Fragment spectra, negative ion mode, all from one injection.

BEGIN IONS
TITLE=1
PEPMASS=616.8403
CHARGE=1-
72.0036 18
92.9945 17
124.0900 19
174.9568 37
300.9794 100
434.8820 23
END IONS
Likely inorganic or metal-containing ion. RT = 703 s Energy setting: 40.

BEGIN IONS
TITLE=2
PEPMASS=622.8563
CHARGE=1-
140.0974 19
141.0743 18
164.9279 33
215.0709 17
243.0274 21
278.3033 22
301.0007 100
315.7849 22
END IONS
Likely inorganic or metal-containing ion. This scan alone may not settle the call. The spectrum may be mixed. RT = 703 s Energy setting: 40.

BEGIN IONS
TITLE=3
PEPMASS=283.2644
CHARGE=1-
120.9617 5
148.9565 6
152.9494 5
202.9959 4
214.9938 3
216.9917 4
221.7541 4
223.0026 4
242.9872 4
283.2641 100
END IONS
Best ion formula, uncertain: C18H35O2-. RT = 703 s Energy setting: 40.

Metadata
Organism: Triticum aestivum
MS platform: Thermo Q Exactive HF-X Orbitrap
Sample: strain: Zhoumai 22; extract: 80% methanol; material: grain; method: negative polarity, C18; cultivar: ZM22; sample source: wheat grains
Title: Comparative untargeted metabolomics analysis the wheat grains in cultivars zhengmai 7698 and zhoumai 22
